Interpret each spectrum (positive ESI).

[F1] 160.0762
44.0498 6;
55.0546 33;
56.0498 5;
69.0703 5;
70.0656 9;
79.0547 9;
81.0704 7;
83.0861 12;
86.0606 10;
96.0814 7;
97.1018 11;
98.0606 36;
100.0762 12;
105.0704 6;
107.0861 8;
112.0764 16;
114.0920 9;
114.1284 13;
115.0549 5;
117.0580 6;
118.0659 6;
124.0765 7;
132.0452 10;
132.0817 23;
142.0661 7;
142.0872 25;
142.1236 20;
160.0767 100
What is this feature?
Ion formula probably C10H10NO+. Energy setting: 50.

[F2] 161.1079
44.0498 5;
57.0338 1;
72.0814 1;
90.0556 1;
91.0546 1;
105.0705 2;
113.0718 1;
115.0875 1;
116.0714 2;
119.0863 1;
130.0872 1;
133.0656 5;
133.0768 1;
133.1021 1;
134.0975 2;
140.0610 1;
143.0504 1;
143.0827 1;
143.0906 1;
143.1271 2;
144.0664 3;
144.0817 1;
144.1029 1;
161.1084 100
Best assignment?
The ion is C10H13N2+. Energy setting: 20.

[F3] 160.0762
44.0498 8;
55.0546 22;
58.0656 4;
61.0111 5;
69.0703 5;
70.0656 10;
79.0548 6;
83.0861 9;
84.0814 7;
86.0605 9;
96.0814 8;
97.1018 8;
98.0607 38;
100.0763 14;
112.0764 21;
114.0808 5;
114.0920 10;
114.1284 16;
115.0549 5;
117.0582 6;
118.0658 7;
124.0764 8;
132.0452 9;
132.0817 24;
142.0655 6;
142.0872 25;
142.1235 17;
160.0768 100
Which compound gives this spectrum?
Ion formula probably C10H10NO+. Energy setting: 50.

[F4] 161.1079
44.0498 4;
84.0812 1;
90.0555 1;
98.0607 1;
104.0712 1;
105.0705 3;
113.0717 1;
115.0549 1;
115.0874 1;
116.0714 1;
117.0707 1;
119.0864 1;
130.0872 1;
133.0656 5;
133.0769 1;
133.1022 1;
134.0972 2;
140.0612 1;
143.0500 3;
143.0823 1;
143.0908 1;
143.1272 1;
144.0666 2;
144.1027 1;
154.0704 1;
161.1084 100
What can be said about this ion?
Ion formula probably C10H13N2+. Energy setting: 20.

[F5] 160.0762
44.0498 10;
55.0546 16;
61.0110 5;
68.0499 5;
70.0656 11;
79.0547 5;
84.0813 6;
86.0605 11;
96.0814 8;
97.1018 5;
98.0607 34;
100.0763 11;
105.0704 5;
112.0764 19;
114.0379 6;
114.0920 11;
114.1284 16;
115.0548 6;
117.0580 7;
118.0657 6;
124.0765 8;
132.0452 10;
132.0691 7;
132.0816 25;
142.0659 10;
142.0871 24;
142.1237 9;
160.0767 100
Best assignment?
Ion C10H10NO+, likely [M+H]+ of C10H9NO; structure open. Energy setting: 50.

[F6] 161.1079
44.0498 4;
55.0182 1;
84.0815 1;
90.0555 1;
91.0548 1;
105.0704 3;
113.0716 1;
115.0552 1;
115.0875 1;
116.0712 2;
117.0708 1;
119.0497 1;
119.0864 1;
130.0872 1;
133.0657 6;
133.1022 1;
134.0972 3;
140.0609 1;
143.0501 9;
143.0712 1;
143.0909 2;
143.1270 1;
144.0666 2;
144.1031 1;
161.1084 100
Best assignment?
Ion formula probably C10H13N2+. Energy setting: 20.

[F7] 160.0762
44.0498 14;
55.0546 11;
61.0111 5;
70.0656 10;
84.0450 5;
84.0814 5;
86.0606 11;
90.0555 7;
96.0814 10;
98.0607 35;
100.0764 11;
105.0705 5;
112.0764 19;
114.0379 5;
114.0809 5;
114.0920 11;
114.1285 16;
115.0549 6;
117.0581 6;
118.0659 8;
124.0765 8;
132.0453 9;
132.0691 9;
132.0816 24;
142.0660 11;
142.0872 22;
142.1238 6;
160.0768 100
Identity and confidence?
Ion formula probably C10H10NO+. Energy setting: 50.

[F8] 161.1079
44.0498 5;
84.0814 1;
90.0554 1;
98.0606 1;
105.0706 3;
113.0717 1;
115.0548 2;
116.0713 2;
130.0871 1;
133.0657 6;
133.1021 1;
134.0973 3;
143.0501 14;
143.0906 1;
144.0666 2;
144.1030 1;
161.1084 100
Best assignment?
Ion formula probably C10H13N2+. Energy setting: 20.

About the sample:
Acquired on: Thermo Orbitrap Exploris 480
Preparation in this study: Lyophilized feces extracted with ice-cold 50% methanol, bead homogenized, filtered, C18 SPE in 96-well plate, reconstituted in 2% acetonitrile; reversed-phase CORTECS T3 UPLC, Exploris 480 positive PRM.
Clinical group: healthy control
Extract: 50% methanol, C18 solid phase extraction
Material: feces
Sample: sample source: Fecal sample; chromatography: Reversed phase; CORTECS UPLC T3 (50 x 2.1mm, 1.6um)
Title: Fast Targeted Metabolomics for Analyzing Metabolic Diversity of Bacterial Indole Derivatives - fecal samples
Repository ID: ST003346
